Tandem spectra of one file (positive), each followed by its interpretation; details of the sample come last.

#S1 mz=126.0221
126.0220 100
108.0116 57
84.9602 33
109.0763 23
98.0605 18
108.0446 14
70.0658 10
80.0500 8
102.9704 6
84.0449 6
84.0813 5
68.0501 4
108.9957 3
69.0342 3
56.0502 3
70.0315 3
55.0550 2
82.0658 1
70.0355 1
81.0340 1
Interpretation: [M+H]+ of C2H7NO3S: Taurine, NCCS(=O)(=O)O. Observed at 0.3 min.

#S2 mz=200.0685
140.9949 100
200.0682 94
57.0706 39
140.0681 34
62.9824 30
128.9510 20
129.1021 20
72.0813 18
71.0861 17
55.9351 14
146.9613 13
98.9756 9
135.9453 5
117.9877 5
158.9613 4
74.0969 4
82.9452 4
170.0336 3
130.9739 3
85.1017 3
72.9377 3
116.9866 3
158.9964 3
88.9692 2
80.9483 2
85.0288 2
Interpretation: C7H15KNO3+; most likely C7H15NO3 as [M+K]+. No structure assigned. This ion alone may not settle the call. Observed at 0.3 min.
Peaks: 57.0706 C4H9+ | 71.0861 C5H11+ | 72.0813 C4H10N+ | 140.9949 C4H6KO3+ | 200.0682 precursor

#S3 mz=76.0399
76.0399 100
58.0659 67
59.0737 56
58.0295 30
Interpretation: Tentative composition C2H6NO2+. Observed at 0.3 min.

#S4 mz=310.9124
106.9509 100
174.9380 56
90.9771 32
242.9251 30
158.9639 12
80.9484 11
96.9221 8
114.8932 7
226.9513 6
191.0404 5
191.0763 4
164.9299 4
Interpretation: Reads as inorganic or metal-containing ion. Observed at 0.3 min.

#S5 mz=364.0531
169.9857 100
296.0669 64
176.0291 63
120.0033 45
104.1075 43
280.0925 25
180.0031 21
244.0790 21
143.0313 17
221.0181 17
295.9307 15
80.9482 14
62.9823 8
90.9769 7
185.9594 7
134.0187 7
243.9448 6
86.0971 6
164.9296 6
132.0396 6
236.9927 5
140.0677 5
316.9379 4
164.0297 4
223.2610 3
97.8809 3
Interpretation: Fragments with one fitting formula: 104.1075 C5H14NO+, 86.0971 C5H12N+. No confident formula. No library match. Observed at 0.3 min.

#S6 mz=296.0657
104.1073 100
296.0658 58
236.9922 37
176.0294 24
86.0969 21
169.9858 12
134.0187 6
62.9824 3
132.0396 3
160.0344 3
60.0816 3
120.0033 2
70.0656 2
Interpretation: [M+K]+ of C8H20NO6P, probably Glycero-3-phosphocholine, C[N+](C)(C)CCOP(=O)([O-])OCC(O)CO. Observed at 0.3 min.
Peaks: 86.0969 C5H12N+ | 104.1073 C5H14NO+ choline | 236.9922 C5H11KO6P+ from *CCOP(=O)([O-])OCC(O)CO | 296.0658 precursor
Possible structures for C8H20NO6P [M+K]+ (probability): Glycero-3-phosphocholine, C[N+](C)(C)CCOP(=O)([O-])OCC(O)CO (79%) | not listed (21%)

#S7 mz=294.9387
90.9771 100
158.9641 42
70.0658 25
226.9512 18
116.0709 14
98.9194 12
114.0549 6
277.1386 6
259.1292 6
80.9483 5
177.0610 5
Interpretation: Reads as inorganic or metal-containing ion. Observed at 0.3 min.

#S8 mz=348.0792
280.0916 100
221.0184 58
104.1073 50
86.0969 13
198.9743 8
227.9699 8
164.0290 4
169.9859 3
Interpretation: Candidate ion formulas, none certain: C10H24NO6P2S+ (90% of fragment height). Top candidate: [M+H]+ of C10H23NO6P2S. Under C10H24NO6P2S+: peaks explained: 198.9743 C4H9O3P2S+, 104.1073 C5H14NO+, 86.0969 C5H12N+. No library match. Observed at 0.3 min.

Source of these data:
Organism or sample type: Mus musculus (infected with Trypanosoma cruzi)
MS platform: Q Exactive
Health: chronic Chagas disease
Method: polar C18, positive mode, Q Exactive
Latitude and longitude as deposited: 35.19 N, 97.44 W
Material: blood plasma
Treatment: untreated
Extract: methanol (100%)
Title: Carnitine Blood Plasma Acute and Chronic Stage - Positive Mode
